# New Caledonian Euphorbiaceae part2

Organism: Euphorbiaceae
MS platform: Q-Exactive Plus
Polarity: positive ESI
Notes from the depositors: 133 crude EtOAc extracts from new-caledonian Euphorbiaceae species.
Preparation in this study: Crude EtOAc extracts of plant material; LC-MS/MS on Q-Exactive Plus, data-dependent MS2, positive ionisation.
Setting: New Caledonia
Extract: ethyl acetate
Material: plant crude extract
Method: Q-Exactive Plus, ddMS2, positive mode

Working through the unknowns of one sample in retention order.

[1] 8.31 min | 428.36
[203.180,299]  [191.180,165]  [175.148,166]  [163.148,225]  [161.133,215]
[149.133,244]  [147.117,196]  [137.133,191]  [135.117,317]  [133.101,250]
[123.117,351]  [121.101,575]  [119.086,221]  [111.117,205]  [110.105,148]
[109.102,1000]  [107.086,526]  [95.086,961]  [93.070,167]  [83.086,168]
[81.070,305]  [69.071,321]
Composition C29H47O2+; not identified further. The selected precursor is its M+1 isotope peak.

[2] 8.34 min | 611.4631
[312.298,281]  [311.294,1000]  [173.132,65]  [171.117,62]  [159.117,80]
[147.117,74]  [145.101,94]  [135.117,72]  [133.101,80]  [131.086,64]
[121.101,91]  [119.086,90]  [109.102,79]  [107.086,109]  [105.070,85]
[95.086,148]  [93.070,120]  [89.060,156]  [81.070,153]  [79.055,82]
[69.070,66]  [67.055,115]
Fragments with one fitting formula: 173.132 C13H17+, 171.117 C13H15+, 159.117 C12H15+, 147.117 C11H15+, 145.101 C11H13+, 135.117 C10H15+, 133.101 C10H13+, 131.086 C10H11+, 119.086 C9H11+, 109.102 C8H13+, 107.086 C8H11+, 105.070 C8H9+, 95.086 C7H11+, 93.070 C7H9+, 89.060 C4H9O2+, 81.070 C6H9+, 79.055 C6H7+, 69.070 C5H9+, 67.055 C5H7+. Possible markers: 89.060 (polyethylene glycol unit). No formula scored well. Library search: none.

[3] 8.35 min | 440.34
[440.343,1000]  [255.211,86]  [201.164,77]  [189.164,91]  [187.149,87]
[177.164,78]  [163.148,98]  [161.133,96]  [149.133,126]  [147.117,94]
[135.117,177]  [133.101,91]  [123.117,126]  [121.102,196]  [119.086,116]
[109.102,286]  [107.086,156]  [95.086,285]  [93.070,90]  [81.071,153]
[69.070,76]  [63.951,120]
Fragments with one fitting formula: 163.148 C12H19+, 161.133 C12H17+, 149.133 C11H17+, 147.117 C11H15+, 135.117 C10H15+, 133.101 C10H13+, 123.117 C9H15+, 119.086 C9H11+, 109.102 C8H13+, 107.086 C8H11+, 95.086 C7H11+, 93.070 C7H9+, 81.071 C6H9+, 69.070 C5H9+. No formula scored well. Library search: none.

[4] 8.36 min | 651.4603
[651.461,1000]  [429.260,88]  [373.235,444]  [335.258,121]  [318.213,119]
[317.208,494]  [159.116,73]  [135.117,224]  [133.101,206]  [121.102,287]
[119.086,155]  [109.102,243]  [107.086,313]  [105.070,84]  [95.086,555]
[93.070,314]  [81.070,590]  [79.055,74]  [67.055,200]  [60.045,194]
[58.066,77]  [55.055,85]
Fragments with one fitting formula: 135.117 C10H15+, 133.101 C10H13+, 119.086 C9H11+, 109.102 C8H13+, 107.086 C8H11+, 105.070 C8H9+, 95.086 C7H11+, 93.070 C7H9+, 81.070 C6H9+, 79.055 C6H7+, 67.055 C5H7+, 60.045 C2H6NO+. No formula scored well. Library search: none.

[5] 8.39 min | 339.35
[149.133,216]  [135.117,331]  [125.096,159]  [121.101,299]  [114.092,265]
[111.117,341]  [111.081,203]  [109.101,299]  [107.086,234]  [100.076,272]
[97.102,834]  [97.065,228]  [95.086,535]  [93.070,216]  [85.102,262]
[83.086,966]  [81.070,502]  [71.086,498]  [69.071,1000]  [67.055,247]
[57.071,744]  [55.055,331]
Fragments with one fitting formula: 135.117 C10H15+, 125.096 C8H13O+, 114.092 C6H12NO+, 111.117 C8H15+, 111.081 C7H11O+, 109.101 C8H13+, 107.086 C8H11+, 100.076 C5H10NO+, 97.102 C7H13+, 97.065 C6H9O+, 95.086 C7H11+, 93.070 C7H9+, 85.102 C6H13+, 83.086 C6H11+, 81.070 C6H9+, 71.086 C5H11+, 69.071 C5H9+, 67.055 C5H7+. No formula scored well. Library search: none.

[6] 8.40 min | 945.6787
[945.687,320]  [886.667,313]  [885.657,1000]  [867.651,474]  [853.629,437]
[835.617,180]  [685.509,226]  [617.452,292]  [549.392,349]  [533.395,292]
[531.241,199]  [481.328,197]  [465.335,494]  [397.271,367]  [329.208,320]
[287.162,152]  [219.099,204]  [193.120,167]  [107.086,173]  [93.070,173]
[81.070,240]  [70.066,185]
Fragments with one fitting formula: 107.086 C8H11+, 93.070 C7H9+, 81.070 C6H9+, 70.066 C4H8N+. Possible markers: 70.066 (proline immonium). No formula scored well. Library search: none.

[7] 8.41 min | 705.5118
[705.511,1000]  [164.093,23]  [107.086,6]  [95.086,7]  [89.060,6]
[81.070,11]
Fragments with one fitting formula: 164.093 C7H10N5+, 107.086 C8H11+, 95.086 C7H11+, 89.060 C4H9O2+, 81.070 C6H9+. Possible markers: 89.060 (polyethylene glycol unit). No formula scored well. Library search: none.

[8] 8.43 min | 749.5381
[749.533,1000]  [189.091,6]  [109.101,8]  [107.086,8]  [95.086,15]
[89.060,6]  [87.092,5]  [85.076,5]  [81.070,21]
Fragments with one fitting formula: 109.101 C8H13+, 107.086 C8H11+, 95.086 C7H11+, 89.060 C4H9O2+, 87.092 C4H11N2+, 85.076 C4H9N2+, 81.070 C6H9+. Possible markers: 89.060 (polyethylene glycol unit). No formula scored well. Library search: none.

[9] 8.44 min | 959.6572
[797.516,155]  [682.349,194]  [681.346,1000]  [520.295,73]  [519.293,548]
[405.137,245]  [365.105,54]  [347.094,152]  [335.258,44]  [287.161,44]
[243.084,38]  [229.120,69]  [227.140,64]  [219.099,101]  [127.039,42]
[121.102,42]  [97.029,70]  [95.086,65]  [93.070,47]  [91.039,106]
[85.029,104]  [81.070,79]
Fragments with one fitting formula: 97.029 C5H5O2+, 95.086 C7H11+, 91.039 C3H7O3+, 85.029 C4H5O2+, 81.070 C6H9+. No formula scored well. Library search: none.

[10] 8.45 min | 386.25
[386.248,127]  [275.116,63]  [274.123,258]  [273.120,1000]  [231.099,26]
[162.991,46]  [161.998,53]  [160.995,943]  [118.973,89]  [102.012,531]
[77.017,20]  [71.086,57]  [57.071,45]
Ion formula probably C19H37N4S2+. The selected precursor is its M+1 isotope peak.

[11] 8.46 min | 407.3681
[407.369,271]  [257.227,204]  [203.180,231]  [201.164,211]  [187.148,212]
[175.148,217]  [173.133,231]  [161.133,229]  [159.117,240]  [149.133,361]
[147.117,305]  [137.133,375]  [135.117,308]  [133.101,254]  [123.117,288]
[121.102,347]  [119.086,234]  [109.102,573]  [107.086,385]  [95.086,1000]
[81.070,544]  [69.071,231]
Fragments with one fitting formula: 173.133 C13H17+, 161.133 C12H17+, 159.117 C12H15+, 149.133 C11H17+, 147.117 C11H15+, 137.133 C10H17+, 135.117 C10H15+, 133.101 C10H13+, 123.117 C9H15+, 119.086 C9H11+, 109.102 C8H13+, 107.086 C8H11+, 95.086 C7H11+, 81.070 C6H9+, 69.071 C5H9+. No formula scored well. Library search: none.

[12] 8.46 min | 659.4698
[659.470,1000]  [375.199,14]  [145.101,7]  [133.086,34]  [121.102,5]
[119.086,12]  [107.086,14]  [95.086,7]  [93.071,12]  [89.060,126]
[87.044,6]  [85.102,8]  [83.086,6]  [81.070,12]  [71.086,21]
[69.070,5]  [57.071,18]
Fragments with one fitting formula: 145.101 C11H13+, 119.086 C9H11+, 107.086 C8H11+, 95.086 C7H11+, 93.071 C7H9+, 89.060 C4H9O2+, 85.102 C6H13+, 81.070 C6H9+, 71.086 C5H11+. Possible markers: 89.060 (polyethylene glycol unit). No formula scored well. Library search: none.

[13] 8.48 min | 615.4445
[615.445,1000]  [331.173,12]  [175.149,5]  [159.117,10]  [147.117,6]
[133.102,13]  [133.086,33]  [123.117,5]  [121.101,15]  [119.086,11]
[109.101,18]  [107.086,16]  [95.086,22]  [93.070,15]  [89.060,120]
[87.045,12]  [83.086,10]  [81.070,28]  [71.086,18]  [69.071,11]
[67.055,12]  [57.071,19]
Fragments with one fitting formula: 159.117 C12H15+, 133.102 C10H13+, 133.086 C6H13O3+, 119.086 C9H11+, 109.101 C8H13+, 107.086 C8H11+, 95.086 C7H11+, 93.070 C7H9+, 89.060 C4H9O2+, 87.045 C4H7O2+, 83.086 C6H11+, 81.070 C6H9+. Possible markers: 133.086 (polyethylene glycol unit), 89.060 (polyethylene glycol unit). No formula scored well. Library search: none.

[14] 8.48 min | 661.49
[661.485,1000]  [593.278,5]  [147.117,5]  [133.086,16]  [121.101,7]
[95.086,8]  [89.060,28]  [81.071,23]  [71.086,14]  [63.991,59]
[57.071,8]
Fragments with one fitting formula: 147.117 C11H15+, 133.086 C6H13O3+, 95.086 C7H11+, 89.060 C4H9O2+, 81.071 C6H9+, 71.086 C5H11+. Possible markers: 133.086 (polyethylene glycol unit), 89.060 (polyethylene glycol unit). No formula scored well. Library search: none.

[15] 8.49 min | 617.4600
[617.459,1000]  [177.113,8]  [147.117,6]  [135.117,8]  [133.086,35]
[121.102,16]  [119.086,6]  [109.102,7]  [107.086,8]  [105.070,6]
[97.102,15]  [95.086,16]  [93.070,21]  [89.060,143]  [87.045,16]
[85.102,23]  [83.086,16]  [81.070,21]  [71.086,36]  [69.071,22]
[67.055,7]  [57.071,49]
Fragments with one fitting formula: 135.117 C10H15+, 133.086 C6H13O3+, 107.086 C8H11+, 97.102 C7H13+, 95.086 C7H11+, 93.070 C7H9+, 89.060 C4H9O2+, 87.045 C4H7O2+, 85.102 C6H13+, 83.086 C6H11+, 81.070 C6H9+, 71.086 C5H11+, 69.071 C5H9+, 67.055 C5H7+. Possible markers: 133.086 (polyethylene glycol unit), 89.060 (polyethylene glycol unit). No formula scored well. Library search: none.

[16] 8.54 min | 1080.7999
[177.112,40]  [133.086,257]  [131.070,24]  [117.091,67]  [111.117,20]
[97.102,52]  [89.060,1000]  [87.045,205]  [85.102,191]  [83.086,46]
Fragments with one fitting formula: 133.086 C6H13O3+, 117.091 C6H13O2+, 97.102 C7H13+, 89.060 C4H9O2+, 87.045 C4H7O2+, 85.102 C6H13+. Possible markers: 133.086 (polyethylene glycol unit), 89.060 (polyethylene glycol unit). No formula scored well. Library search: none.

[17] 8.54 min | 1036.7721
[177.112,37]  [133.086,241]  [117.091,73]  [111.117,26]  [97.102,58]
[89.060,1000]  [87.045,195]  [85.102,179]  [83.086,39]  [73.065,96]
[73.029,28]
Fragments with one fitting formula: 133.086 C6H13O3+, 117.091 C6H13O2+, 97.102 C7H13+, 89.060 C4H9O2+, 87.045 C4H7O2+, 85.102 C6H13+, 73.065 C4H9O+. Possible markers: 133.086 (polyethylene glycol unit), 89.060 (polyethylene glycol unit). No formula scored well. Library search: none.

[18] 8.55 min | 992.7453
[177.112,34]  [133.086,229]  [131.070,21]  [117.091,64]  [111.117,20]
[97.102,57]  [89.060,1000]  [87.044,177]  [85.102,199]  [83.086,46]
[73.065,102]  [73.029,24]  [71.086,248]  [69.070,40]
Fragments with one fitting formula: 133.086 C6H13O3+, 117.091 C6H13O2+, 97.102 C7H13+, 89.060 C4H9O2+, 87.044 C4H7O2+, 85.102 C6H13+, 73.065 C4H9O+, 71.086 C5H11+. Possible markers: 133.086 (polyethylene glycol unit), 89.060 (polyethylene glycol unit). No formula scored well. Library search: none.

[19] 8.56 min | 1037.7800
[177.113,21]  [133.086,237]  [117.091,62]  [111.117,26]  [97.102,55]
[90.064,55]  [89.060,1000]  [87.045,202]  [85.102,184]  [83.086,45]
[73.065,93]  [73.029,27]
Fragments with one fitting formula: 133.086 C6H13O3+, 117.091 C6H13O2+, 97.102 C7H13+, 89.060 C4H9O2+, 87.045 C4H7O2+, 85.102 C6H13+, 73.065 C4H9O+. Possible markers: 133.086 (polyethylene glycol unit), 89.060 (polyethylene glycol unit). No formula scored well. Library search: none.

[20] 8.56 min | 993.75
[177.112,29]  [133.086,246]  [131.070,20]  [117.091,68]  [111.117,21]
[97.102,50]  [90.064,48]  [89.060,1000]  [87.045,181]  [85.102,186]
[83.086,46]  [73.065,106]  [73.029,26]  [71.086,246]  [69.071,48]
Likely formula C50H102O17 ([M+NH4]+, ion C50H106NO17+). The selected precursor is its M+1 isotope peak.

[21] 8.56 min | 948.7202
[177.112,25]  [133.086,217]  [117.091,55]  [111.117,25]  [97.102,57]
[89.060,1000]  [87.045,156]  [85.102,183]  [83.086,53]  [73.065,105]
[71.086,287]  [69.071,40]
Fragments with one fitting formula: 133.086 C6H13O3+, 117.091 C6H13O2+, 97.102 C7H13+, 89.060 C4H9O2+, 87.045 C4H7O2+, 85.102 C6H13+, 83.086 C6H11+, 73.065 C4H9O+, 71.086 C5H11+. Possible markers: 133.086 (polyethylene glycol unit), 89.060 (polyethylene glycol unit). No formula scored well. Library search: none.

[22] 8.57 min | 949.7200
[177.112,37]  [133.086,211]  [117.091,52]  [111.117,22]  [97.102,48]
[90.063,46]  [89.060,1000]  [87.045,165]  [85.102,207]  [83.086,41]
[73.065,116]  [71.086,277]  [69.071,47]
Likely formula C48H98O16 ([M+NH4]+, ion C48H102NO16+). The selected precursor is its M+1 isotope peak.
